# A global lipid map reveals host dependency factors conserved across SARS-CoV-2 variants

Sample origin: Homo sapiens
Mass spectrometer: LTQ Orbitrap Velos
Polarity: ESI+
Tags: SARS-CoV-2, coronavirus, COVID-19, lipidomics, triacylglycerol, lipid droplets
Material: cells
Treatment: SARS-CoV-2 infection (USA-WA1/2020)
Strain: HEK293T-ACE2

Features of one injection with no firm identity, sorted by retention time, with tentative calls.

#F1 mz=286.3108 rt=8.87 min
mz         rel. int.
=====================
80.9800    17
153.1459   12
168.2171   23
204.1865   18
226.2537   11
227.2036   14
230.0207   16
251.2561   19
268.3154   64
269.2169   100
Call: Best ion formula, uncertain: C18H40NO+. Much of the strong signal is not assigned to this ion.

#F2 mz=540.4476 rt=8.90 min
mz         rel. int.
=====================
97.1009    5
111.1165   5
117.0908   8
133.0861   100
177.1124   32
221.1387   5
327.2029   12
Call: Tentatively CCCCCCCCCCCCCCOCCOCCOCCOCCOCCOCCOCCO or a related isomer (C28H58O8, [M+NH4]+). Likely class: Organooxygen compounds.
Possible structures for C28H58O8 [M+NH4]+ (probability): 0.62 CCCCCCCCCCCCCCOCCOCCOCCOCCOCCOCCOCCO; 0.38 other
Peaks: 327.2029 C14H31O8+; 117.0908 C6H13O2+; 111.1165 C8H15+; 97.1009 C7H13+

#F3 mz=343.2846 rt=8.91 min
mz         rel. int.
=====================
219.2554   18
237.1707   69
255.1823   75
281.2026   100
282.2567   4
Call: Ion formula C20H39O4+; adduct and structure open. A better scan would help confirm this. Much of the strong signal is not assigned to this ion.

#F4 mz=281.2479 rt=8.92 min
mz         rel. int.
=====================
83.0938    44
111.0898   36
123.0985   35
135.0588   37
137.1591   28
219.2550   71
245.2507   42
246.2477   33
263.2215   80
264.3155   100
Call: Best ion formula, uncertain: C18H33O2+. Much of the strong signal is not assigned to this ion.

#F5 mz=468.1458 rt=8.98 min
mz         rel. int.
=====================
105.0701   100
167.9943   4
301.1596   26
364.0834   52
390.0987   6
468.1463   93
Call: Best ion formula, uncertain: C29H26NOS2+.
Peaks: 468.1463 C29H26NOS2+ (precursor); 390.0987 C23H20NOS2+; 364.0834 C21H18NOS2+; 301.1596 C22H21O+; 167.9943 C7H6NS2+; 105.0701 C8H9+

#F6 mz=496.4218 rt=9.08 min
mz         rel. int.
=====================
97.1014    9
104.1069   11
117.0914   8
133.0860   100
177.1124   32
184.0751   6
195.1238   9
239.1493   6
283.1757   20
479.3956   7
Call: Tentatively 3,6,9,12,15,18-Hexaoxadotriacontan-1-ol, CCCCCCCCCCCCCCOCCOCCOCCOCCOCCOCCO or a related isomer (C26H54O7, [M+NH4]+). Likely class: Organooxygen compounds.
Possible structures for C26H54O7 [M+NH4]+ (probability): 0.41 3,6,9,12,15,18-Hexaoxadotriacontan-1-ol, CCCCCCCCCCCCCCOCCOCCOCCOCCOCCOCCO; 0.07 CCCCCCCCCCCCC(C)OCCOCCOCCOCCOCCOCCO (in silico); 0.52 other
Peaks: 479.3956 C26H55O7+; 283.1757 C12H27O7+; 239.1493 C10H23O6+; 195.1238 C8H19O5+; 117.0914 C6H13O2+; 97.1014 C7H13+

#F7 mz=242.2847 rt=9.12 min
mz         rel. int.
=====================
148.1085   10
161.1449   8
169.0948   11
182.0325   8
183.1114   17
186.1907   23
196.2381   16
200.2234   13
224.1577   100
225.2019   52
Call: Best ion formula, uncertain: C16H36N+. Much of the strong signal is not assigned to this ion.

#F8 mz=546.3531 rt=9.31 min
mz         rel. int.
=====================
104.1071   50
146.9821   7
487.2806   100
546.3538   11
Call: Likely the lipid LPC 18:0 (C26H54NO7P, [M+Na]+).
Peaks: 546.3538 C26H54NNaO7P+ (precursor); 487.2806 C23H45NaO7P+; 146.9821 C2H5NaO4P+; 104.1071 C5H14NO+

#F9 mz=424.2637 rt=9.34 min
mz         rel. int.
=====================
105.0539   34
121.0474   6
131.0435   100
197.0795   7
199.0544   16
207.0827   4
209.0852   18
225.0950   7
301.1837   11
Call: Ion formula C30H34NO+; adduct and structure open. A better scan would help confirm this. Much of the strong signal is not assigned to this ion.

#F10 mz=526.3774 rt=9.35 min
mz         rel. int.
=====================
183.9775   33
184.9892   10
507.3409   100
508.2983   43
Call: Best ion formula, uncertain: C26H55NO7P+. What was isolated is the M+2 isotope of that ion.

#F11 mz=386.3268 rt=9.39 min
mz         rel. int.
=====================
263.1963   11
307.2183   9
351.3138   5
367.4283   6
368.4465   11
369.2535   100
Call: Best ion formula, uncertain: C22H44NO4+. Much of the strong signal is not assigned to this ion.

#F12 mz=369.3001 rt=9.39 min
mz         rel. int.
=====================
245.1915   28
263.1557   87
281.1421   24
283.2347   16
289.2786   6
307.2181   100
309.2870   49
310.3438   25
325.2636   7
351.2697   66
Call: Ion formula C22H41O4+; adduct and structure open. A better scan would help confirm this. Much of the strong signal is not assigned to this ion.

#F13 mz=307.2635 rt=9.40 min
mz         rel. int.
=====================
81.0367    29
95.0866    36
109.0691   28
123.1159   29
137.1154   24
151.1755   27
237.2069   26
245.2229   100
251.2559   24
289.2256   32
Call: Best ion formula, uncertain: C20H35O2+. Much of the strong signal is not assigned to this ion.

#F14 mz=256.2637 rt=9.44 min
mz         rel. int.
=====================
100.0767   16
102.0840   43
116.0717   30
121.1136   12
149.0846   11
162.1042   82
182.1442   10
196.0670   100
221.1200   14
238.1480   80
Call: Best ion formula, uncertain: C16H34NO+. A better scan would help confirm this. Much of the strong signal is not assigned to this ion.

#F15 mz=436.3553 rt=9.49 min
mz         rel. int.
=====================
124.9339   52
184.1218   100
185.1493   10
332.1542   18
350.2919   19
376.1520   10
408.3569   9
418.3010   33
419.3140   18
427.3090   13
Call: Best ion formula, uncertain: C23H51NO4P+. A better scan would help confirm this.
